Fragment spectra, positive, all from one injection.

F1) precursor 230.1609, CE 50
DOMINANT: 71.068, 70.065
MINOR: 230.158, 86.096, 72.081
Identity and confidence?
By mass alone: 86.096 C5H12N+, 70.065 C4H8N+. Possible markers: 70.065 (proline immonium). Formula: undetermined. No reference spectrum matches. tR 233 s.

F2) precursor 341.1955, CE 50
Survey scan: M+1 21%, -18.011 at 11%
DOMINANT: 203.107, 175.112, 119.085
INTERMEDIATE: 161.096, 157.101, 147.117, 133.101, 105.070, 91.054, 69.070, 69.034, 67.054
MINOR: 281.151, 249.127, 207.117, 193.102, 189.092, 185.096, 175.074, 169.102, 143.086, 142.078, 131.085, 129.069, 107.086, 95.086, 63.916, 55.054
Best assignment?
Tentative composition C18H29O6+. tR 45 s.
Fragment ions: 207.117 = C16H15+ | 193.102 = C15H13+ | 185.096 = C13H13O+ | 175.112 = C12H15O+ | 169.102 = C13H13+ | 161.096 = C11H13O+ | 157.101 = C12H13+ | 147.117 = C11H15+ | 143.086 = C11H11+ | 133.101 = C10H13+ | 131.085 = C10H11+ | 129.069 = C10H9+ | 119.085 = C9H11+ | 107.086 = C8H11+ | 105.070 = C8H9+ | 95.086 = C7H11+ | 91.054 = C7H7+ | 69.070 = C5H9+ | 69.034 = C4H5O+ | 67.054 = C5H7+ | 55.054 = C4H7+

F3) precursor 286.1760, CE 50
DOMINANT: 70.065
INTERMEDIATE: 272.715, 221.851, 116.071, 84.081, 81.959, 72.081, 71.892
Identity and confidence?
Likely formula C13H23N3O4 ([M+H]+, ion C13H24N3O4+). Likely class: Carboxylic acids and derivatives. tR 431 s.
Fragment ions: 116.071 = C5H10NO2+ | 84.081 = C5H10N+ | 72.081 = C4H10N+ | 70.065 = C4H8N+

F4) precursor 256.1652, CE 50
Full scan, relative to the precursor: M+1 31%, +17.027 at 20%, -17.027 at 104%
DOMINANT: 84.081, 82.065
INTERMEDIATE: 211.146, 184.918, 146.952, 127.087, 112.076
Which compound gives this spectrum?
Likely formula C12H21N3O3 ([M+H]+, ion C12H22N3O3+). Likely class: Carboxylic acids and derivatives. tR 431 s.
Possible structures for C12H21N3O3 [M+H]+ (probability): 0.31 Pyrrolysine, CC1CC=NC1C(=O)NCCCCC(N)C(=O)O | 0.06 NC(CCCCNC(=O)C1CCCC=N1)C(=O)O | 0.63 other
Fragment ions: 127.087 = C6H11N2O+ | 112.076 = C6H10NO+ | 84.081 = C5H10N+ | 82.065 = C5H8N+

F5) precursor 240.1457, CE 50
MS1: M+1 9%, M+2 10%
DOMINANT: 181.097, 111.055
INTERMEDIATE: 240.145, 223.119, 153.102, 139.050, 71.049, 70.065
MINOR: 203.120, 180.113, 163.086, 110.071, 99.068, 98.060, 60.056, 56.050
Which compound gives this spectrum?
Likely formula C10H17N5O2 ([M+H]+, ion C10H18N5O2+). tR 311 s.
Fragment ions: 240.145 = precursor | 223.119 = C10H15N4O2+ | 181.097 = C9H13N2O2+ | 153.102 = C8H13N2O+ | 139.050 = C6H7N2O2+ | 111.055 = C5H7N2O+ | 71.049 = C4H7O+ | 70.065 = C4H8N+ | 56.050 = C3H6N+

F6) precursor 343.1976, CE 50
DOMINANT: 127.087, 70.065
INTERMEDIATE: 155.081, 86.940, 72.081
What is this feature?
Likely formula C15H26N4O5 ([M+H]+, ion C15H27N4O5+). A better scan would help confirm this. tR 343 s.
Possible structures for C15H26N4O5 [M+H]+ (probability): 0.21 CC(NC(=O)C1CCCN1C(=O)CNC(=O)C(N)C(C)C)C(=O)O (in silico) | 0.79 other
Fragment ions: 155.081 = C7H11N2O2+ | 127.087 = C6H11N2O+ | 72.081 = C4H10N+ | 70.065 = C4H8N+

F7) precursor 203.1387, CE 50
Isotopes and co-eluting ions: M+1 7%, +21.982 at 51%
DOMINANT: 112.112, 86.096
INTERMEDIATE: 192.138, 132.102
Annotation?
Likely formula C9H18N2O3 ([M+H]+, ion C9H19N2O3+). Likely class: Carboxylic acids and derivatives. tR 512 s.
Possible structures for C9H18N2O3 [M+H]+ (probability): 0.30 Ala-Ile, CCC(C)C(NC(=O)C(C)N)C(=O)O | 0.05 Ala-Leu, CC(C)CC(NC(=O)C(C)N)C(=O)O | 0.65 other
Fragment ions: 132.102 = C6H14NO2+ | 112.112 = C7H14N+ | 86.096 = C5H12N+

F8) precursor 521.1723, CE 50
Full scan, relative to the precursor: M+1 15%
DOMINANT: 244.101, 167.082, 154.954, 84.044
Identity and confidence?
Tentative composition C20H33N4O8S2+. A better scan would help confirm this. tR 180 s.
Possible structures (probability): 0.23 PyroGlu-Met, CSCCC(NC(=O)C1CCC(=O)N1)C(=O)O as [2M+H]+ | 0.03 CSCCC(NC(=O)C(CCC(=O)O)NC(=O)C(CCSC)NC(=O)C1CCC(=O)N1)C(=O)O as [M+H]+ (in silico) | 0.03 CSCCC(NC(=O)C(CCSC)NC(=O)C(CCC(=O)O)NC(=O)C1CCC(=O)N1)C(=O)O as [M+H]+ (in silico) | 0.71 other
Fragment ions: 167.082 = C8H11N2O2+ | 84.044 = C4H6NO+

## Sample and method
Organism: Escherichia coli
Acquired on: Thermo Orbitrap Exploris 240
Material: culture supernatant
Strain: clinical isolate
Dose: 4x MIC
Time: 4 h
Title: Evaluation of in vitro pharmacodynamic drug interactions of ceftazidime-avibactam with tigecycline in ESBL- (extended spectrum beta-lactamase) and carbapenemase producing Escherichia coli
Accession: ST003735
